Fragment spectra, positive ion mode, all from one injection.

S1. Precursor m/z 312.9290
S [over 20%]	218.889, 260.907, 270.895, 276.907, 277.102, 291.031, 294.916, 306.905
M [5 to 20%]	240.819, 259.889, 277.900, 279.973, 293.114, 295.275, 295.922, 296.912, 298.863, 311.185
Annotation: Reads as inorganic or metal-containing ion. This scan alone may not settle the call. Confidence 0.71. RT = 1.6 min

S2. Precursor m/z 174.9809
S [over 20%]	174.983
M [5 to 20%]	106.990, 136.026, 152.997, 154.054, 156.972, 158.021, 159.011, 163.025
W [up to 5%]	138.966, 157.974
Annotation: Reads as inorganic or metal-containing ion. This scan alone may not settle the call. Confidence 0.75. RT = 1.6 min

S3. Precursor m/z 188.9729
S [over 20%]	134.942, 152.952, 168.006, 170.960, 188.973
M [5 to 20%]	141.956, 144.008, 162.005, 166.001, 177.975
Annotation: Reads as inorganic or metal-containing ion. This scan alone may not settle the call. Confidence 0.71. RT = 1.7 min

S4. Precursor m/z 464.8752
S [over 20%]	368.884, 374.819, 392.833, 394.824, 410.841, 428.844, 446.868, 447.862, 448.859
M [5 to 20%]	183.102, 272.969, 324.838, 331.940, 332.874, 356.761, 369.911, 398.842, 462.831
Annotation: Neutral losses: H2O to 446.868, 3 H2O to 410.841. No formula scored well. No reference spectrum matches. RT = 1.7 min

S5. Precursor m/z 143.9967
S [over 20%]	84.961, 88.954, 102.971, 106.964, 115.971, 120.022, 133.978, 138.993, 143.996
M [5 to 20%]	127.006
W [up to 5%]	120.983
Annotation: Reads as inorganic or metal-containing ion. This scan alone may not settle the call. Confidence 0.78. RT = 1.7 min

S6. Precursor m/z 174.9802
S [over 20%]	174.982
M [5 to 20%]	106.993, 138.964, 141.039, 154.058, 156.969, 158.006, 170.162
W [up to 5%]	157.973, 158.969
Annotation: Reads as inorganic or metal-containing ion. This scan alone may not settle the call. Confidence 0.59. RT = 1.7 min

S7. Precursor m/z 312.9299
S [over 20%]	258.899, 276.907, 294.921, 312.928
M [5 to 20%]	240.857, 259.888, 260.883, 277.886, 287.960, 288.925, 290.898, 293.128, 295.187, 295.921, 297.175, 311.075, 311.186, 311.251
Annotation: Reads as inorganic or metal-containing ion. This scan alone may not settle the call. Confidence 0.76. RT = 1.7 min

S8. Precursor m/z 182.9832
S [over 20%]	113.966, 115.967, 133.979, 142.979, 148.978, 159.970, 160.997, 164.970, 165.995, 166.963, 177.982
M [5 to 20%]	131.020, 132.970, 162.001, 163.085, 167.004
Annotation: Reads as inorganic or metal-containing ion. This scan alone may not settle the call. Confidence 0.72. RT = 1.7 min

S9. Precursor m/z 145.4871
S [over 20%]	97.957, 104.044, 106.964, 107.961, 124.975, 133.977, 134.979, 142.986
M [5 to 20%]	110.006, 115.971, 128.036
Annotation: Reads as inorganic or metal-containing ion. Confidence 0.80. RT = 1.7 min

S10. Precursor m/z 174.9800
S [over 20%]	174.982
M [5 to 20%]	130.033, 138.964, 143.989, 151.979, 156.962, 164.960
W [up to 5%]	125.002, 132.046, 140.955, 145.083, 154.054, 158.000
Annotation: Reads as inorganic or metal-containing ion. This scan alone may not settle the call. Confidence 0.65. RT = 1.7 min

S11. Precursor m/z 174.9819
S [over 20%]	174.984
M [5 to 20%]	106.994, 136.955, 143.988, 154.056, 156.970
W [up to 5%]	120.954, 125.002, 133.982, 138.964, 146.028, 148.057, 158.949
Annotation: Reads as inorganic or metal-containing ion. This scan alone may not settle the call. Confidence 0.78. RT = 1.7 min

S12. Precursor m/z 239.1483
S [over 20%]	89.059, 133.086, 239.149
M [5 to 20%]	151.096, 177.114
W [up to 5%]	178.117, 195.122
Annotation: [M+H]+ of C10H22O6, probably pentaethylene glycol, OCCOCCOCCOCCOCCO. Confidence 0.87. RT = 1.7 min.
Fragment ions: 89.059: C4H9O2+ (*CCOCCO); 133.086: C6H13O3+ (*CCOCCOCCO); 151.096: C6H15O4+ (*OCCOCCOCCO); 177.114: C8H17O4+ (*CCOCCOCCOCCO); 195.122: C8H19O5+; 239.149: C10H23O6+ precursor
Structure candidates for C10H22O6 [M+H]+, most likely first: pentaethylene glycol, OCCOCCOCCOCCOCCO 87%; none of these 13%

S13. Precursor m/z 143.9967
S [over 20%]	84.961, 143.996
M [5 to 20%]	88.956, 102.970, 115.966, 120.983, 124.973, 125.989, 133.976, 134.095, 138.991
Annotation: Reads as inorganic or metal-containing ion. Confidence 0.80. RT = 1.7 min

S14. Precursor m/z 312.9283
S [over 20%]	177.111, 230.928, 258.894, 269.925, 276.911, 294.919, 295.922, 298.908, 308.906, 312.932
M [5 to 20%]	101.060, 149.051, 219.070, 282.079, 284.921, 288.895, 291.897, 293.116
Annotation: Reads as inorganic or metal-containing ion. This scan alone may not settle the call. Confidence 0.69. RT = 1.8 min

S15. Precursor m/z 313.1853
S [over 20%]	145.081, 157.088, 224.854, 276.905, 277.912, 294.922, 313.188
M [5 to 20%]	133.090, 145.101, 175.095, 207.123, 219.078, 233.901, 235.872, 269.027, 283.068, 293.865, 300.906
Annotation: Ion formula C13H29O8+; adduct and structure open. This scan alone may not settle the call. Much of the strong signal is not assigned to this ion. RT = 1.8 min

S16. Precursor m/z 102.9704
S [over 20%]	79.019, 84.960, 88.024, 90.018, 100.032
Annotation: Reads as inorganic or metal-containing ion. This scan alone may not settle the call. Confidence 0.73. RT = 1.9 min

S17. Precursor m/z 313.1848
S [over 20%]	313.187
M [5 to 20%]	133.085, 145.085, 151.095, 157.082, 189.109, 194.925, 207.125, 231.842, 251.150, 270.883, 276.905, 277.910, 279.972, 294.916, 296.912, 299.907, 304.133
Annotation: Ion formula C13H29O8+; adduct and structure open. This scan alone may not settle the call. RT = 1.9 min

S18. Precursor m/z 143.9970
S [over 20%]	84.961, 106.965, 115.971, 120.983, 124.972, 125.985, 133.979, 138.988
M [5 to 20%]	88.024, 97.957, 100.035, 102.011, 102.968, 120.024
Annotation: Reads as inorganic or metal-containing ion. Confidence 0.80. RT = 1.9 min

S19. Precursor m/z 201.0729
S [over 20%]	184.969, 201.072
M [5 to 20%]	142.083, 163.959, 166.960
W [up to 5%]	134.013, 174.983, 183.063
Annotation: Reads as inorganic or metal-containing ion. This scan alone may not settle the call. Confidence 0.73. RT = 1.9 min

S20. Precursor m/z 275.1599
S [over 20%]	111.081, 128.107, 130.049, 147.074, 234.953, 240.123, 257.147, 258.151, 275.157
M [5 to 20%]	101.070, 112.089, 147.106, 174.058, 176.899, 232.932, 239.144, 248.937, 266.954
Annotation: Best ion formula, uncertain: C12H23N2O5+. Confidence 0.58. RT = 1.9 min.
Fragment ions: 101.070: C4H9N2O+; 111.081: C7H11O+; 128.107: C7H14NO+; 130.049: C5H8NO3+; 240.123: C12H18NO4+; 257.147: C12H21N2O4+; 275.157: C12H23N2O5+ precursor
Structure candidates for C12H22N2O5 [M+H]+, most likely first: N(2)-(3-hydroxy-3-methylhexanoyl)-glutamine, CCCC(C)(O)CC(=O)NC(CCC(N)=O)C(=O)O 7%; NC(=O)CCC(NC(=O)CCCCCCO)C(=O)O (in silico) 4%; 5-amino-2-(3-hydroxyheptanoylamino)-5-oxopentanoic acid, CCCCC(O)CC(=O)NC(CCC(N)=O)C(=O)O (in silico) 3%; none of these 86%

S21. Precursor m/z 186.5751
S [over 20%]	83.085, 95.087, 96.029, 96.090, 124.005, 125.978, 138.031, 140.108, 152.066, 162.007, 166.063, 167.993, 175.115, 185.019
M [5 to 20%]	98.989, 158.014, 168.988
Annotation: No formula scored well. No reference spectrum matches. RT = 1.9 min

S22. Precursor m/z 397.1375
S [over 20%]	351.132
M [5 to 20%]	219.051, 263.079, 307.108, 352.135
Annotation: Neutral losses: CH2O2 to 351.132. Candidate ion formulas, none certain: C21H21N2O6+ (score 0.47, explains 88%); C16H21N4O8+ (score 0.10, explains 92%). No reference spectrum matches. RT = 1.9 min

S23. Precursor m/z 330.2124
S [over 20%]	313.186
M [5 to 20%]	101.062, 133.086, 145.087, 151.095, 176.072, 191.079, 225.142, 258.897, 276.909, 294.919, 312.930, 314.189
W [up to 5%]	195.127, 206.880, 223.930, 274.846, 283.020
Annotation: Best ion formula, uncertain: C13H32NO8+. Another ion of the same compound would help confirm this. Confidence 0.86. RT = 1.9 min.
Fragment ions: 101.062: C5H9O2+; 133.086: C6H13O3+; 145.087: C7H13O3+; 151.095: C6H15O4+; 313.186: C13H29O8+

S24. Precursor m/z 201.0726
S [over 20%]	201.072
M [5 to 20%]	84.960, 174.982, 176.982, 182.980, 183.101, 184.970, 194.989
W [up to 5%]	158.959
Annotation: Reads as inorganic or metal-containing ion. This scan alone may not settle the call. Confidence 0.70. RT = 1.9 min

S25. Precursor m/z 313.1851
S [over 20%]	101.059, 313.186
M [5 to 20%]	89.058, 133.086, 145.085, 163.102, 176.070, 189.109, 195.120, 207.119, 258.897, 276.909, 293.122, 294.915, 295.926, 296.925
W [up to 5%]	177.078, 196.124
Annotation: Best ion formula, uncertain: C13H29O8+. RT = 1.9 min

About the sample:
Organism or sample type: Homo sapiens
Instrument: maXis
Preparation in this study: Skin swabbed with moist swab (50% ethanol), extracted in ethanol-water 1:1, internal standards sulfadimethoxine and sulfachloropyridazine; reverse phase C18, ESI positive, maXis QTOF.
This injection: clinical group: healthy; method: C18 reverse phase, ESI positive, maXis; extract: ethanol-water 1:1; material: facial skin swab
Title: Shiseido skin samples
Keywords: skin, beauty products
